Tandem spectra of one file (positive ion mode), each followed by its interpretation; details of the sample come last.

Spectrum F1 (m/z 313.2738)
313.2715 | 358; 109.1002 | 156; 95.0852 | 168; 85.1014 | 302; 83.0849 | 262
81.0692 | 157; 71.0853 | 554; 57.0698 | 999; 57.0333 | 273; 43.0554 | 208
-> Likely the lipid MG 16:0 (C19H38O4, [M+H-H2O]+). RT 2972 s.
Fragment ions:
  57.0333 C3H5O+
  57.0698 C4H9+
  71.0853 C5H11+
  81.0692 C6H9+
  83.0849 C6H11+
  85.1014 C6H13+
  95.0852 C7H11+
  109.1002 C8H13+
  313.2715 C19H37O3+ precursor

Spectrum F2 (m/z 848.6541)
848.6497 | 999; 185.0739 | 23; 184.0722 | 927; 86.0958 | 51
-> Likely formula C50H90NO7P ([M+H]+, ion C50H91NO7P+). RT 2994 s.
Fragment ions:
  86.0958 C5H12N+
  184.0722 C5H15NO4P+
  848.6497 C50H91NO7P+ precursor

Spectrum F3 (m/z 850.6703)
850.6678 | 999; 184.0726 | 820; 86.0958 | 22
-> Likely formula C50H92NO7P ([M+H]+, ion C50H93NO7P+). RT 3017 s.
Fragment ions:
  184.0726 C5H15NO4P+
  850.6678 C50H93NO7P+ precursor

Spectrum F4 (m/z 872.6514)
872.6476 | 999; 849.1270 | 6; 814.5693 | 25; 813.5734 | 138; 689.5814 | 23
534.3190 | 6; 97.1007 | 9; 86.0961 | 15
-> Likely formula C50H92NO7P ([M+Na]+, ion C50H92NNaO7P+). Likely class: Glycerophospholipids. This scan alone may not settle the call. RT 3019 s.
Fragment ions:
  86.0961 C5H12N+
  97.1007 C7H13+
  813.5734 C47H83NaO7P+ loss of C3H9N
  814.5693 C46H82NNaO7P+ loss of C4H10
  872.6476 C50H92NNaO7P+ precursor

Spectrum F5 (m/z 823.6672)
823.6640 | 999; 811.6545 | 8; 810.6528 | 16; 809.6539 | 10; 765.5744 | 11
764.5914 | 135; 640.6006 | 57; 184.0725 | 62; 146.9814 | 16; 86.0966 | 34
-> Likely formula C46H93N2O6P ([M+Na]+, ion C46H93N2NaO6P+). This scan alone may not settle the call. RT 3019 s.
Fragment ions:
  86.0966 C5H12N+
  146.9814 C2H5NaO4P+
  764.5914 C43H84NNaO6P+ loss of C3H9N
  823.6640 C46H93N2NaO6P+ precursor

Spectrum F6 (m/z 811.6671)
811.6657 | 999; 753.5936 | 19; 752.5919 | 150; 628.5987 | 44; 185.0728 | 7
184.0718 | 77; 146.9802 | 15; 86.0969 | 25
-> Precursor loses C3H9N to 752.5919. By mass alone: 86.0969 C5H12N+. Formula: undetermined. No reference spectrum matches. RT 3029 s.

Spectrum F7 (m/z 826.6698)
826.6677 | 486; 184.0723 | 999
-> Likely formula C48H92NO7P ([M+H]+, ion C48H93NO7P+). RT 3031 s.
Fragment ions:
  184.0723 C5H15NO4P+
  826.6677 C48H93NO7P+ precursor

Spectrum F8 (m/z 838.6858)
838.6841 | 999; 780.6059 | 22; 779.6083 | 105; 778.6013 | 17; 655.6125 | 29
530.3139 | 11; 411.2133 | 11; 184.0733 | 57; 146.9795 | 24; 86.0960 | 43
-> Precursor loses C3H9N to 779.6083. By mass alone: 86.0960 C5H12N+. Formula: undetermined. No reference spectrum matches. RT 3037 s.

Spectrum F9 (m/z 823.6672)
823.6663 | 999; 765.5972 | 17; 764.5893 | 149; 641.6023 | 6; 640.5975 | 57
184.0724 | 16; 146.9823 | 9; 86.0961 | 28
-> Likely formula C46H93N2O6P ([M+Na]+, ion C46H93N2NaO6P+). RT 3055 s.
Fragment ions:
  86.0961 C5H12N+
  146.9823 C2H5NaO4P+
  640.5975 C41H79NNaO2+
  764.5893 C43H84NNaO6P+ loss of C3H9N
  823.6663 C46H93N2NaO6P+ precursor

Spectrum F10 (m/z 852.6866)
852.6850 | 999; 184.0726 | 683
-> Likely formula C50H94NO7P ([M+H]+, ion C50H95NO7P+). RT 3061 s.
Fragment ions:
  184.0726 C5H15NO4P+
  852.6850 C50H95NO7P+ precursor

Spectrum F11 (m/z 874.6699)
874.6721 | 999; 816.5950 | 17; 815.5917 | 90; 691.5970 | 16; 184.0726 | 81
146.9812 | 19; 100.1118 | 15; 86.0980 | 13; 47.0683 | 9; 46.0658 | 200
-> Precursor loses C3H9N to 815.5917. By mass alone: 100.1118 C6H14N+, 46.0658 C2H8N+. Formula: undetermined. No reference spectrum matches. RT 3067 s.

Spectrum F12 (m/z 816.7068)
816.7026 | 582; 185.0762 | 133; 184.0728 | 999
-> Likely the lipid SM 42:1;O2 (C47H95N2O6P, [M+H]+). What was isolated is the M+1 isotope of that ion. RT 3073 s.

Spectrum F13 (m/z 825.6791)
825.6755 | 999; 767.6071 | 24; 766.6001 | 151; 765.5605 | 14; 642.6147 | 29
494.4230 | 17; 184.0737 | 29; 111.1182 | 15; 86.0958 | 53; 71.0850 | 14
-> The ion is C46H95N2NaO6P+. This scan alone may not settle the call. RT 3083 s.

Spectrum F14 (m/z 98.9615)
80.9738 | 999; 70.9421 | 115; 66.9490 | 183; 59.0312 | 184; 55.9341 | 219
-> Likely inorganic or metal-containing ion. RT 3085 s.

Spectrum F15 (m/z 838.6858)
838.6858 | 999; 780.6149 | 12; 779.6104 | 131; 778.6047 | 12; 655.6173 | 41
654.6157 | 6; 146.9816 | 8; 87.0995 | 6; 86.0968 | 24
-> Precursor loses C3H9N to 779.6104. By mass alone: 86.0968 C5H12N+. Possible markers: 86.0968 (leucine or isoleucine immonium). Formula: undetermined. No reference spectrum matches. RT 3086 s.

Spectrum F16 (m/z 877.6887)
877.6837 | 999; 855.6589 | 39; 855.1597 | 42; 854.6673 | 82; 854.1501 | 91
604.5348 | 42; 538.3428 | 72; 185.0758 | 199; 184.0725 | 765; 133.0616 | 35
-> Likely the lipid PC O-44:6 (C52H94NO7P, [M+H]+). What was isolated is the M+1 isotope of that ion. RT 3090 s.

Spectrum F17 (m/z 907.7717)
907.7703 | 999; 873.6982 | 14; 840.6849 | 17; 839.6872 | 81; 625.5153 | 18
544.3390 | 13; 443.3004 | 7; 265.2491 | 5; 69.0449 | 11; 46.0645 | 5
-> Tentative composition C57H104NaO6+. RT 3105 s.

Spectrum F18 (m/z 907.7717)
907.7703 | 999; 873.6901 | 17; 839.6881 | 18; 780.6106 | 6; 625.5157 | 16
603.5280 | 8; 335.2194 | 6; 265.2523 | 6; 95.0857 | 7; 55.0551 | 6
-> Tentative composition C57H104NaO6+. RT 3111 s.
Fragment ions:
  55.0551 C4H7+
  95.0857 C7H11+
  265.2523 C18H33O+
  603.5280 C37H72NaO4+
  907.7703 C57H104NaO6+ precursor

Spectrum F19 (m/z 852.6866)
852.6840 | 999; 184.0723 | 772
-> Likely formula C50H94NO7P ([M+H]+, ion C50H95NO7P+). Likely class: Glycerophospholipids. RT 3114 s.
Fragment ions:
  184.0723 C5H15NO4P+
  852.6840 C50H95NO7P+ precursor

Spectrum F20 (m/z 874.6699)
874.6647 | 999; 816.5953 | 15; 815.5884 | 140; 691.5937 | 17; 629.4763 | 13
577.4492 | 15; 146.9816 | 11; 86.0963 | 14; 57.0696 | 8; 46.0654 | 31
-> Tentatively the lipid PC O-42:4 (C50H94NO7P, [M+Na]+). This ion alone may not settle the call. RT 3116 s.
Fragment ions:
  46.0654 C2H8N+
  57.0696 C4H9+
  86.0963 C5H12N+
  146.9816 C2H5NaO4P+
  815.5884 C47H85NaO7P+ loss of C3H9N
  816.5953 C47H86NaO7P+•
  874.6647 C50H94NNaO7P+ precursor

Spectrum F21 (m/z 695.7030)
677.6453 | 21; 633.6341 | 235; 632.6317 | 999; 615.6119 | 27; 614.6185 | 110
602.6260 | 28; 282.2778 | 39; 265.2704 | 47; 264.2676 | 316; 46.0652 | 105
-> Candidate ion formulas, none certain: C44H91N2O3+ 0.69. If right, neutral C44H90N2O3, [M+H]+. Under C44H91N2O3+: fragments: 632.6317 C42H82NO2+, 264.2676 C18H34N+, 46.0652 C2H8N+. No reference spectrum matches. RT 3127 s.

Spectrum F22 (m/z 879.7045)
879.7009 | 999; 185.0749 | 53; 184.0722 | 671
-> Likely the lipid PC O-44:5 (C52H96NO7P, [M+H]+). What was isolated is the M+1 isotope of that ion. RT 3137 s.

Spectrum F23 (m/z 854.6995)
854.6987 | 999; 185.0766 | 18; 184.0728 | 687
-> Likely formula C50H96NO7P ([M+H]+, ion C50H97NO7P+). RT 3141 s.
Fragment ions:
  184.0728 C5H15NO4P+
  854.6987 C50H97NO7P+ precursor

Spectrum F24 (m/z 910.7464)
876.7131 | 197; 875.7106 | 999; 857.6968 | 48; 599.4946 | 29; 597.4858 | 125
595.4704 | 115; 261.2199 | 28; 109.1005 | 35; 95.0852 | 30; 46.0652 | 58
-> Tentative composition C57H100NO7+. Likely class: Glycerolipids. RT 3172 s.
Fragment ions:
  595.4704 C39H63O4+
  597.4858 C39H65O4+
  857.6968 C57H93O5+ loss of 2 H2O + NH3
  875.7106 C57H95O6+ loss of H2O + NH3

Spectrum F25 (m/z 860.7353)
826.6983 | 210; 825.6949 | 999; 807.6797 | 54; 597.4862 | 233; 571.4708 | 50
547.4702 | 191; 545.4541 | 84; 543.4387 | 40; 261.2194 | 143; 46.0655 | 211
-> Tentative composition C53H98NO7+. RT 3176 s.
Fragment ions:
  261.2194 C18H29O+
  545.4541 C35H61O4+
  547.4702 C35H63O4+
  571.4708 C37H63O4+
  825.6949 C53H93O6+ loss of H2O + NH3

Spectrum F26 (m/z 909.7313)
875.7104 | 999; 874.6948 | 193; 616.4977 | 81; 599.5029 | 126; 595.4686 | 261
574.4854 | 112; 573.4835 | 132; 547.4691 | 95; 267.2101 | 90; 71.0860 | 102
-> Precursor loses H2O + NH3 to 874.6948. By mass alone: 71.0860 C5H11+. Formula: undetermined. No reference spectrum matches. RT 3178 s.

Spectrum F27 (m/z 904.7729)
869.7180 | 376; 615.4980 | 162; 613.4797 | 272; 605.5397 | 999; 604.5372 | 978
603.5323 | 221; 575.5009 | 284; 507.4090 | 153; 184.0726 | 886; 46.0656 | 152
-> By mass alone: 46.0656 C2H8N+. Formula: undetermined. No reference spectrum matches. RT 3187 s.

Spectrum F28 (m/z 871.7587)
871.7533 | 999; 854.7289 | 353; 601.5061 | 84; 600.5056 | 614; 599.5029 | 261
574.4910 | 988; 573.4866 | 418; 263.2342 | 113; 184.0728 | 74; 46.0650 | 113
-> Precursor loses NH3 to 854.7289. By mass alone: 46.0650 C2H8N+. Formula: undetermined. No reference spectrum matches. RT 3202 s.

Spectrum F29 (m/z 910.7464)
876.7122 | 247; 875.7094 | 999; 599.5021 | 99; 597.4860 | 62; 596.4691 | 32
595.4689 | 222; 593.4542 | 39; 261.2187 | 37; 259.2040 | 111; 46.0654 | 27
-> Tentative composition C57H100NO7+. RT 3206 s.
Fragment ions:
  259.2040 C18H27O+
  595.4689 C39H63O4+
  597.4860 C39H65O4+
  599.5021 C39H67O4+
  875.7094 C57H95O6+ loss of H2O + NH3

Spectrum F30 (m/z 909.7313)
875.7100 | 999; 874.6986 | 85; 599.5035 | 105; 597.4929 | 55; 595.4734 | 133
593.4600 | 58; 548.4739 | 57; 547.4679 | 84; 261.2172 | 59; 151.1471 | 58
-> Tentative composition C61H97O5+. RT 3211 s.

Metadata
Sample origin: Homo sapiens
MS platform: 6545 Q-TOF LC/MS
Dataset: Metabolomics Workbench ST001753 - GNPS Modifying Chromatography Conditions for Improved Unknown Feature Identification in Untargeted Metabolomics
Tags: GNPS
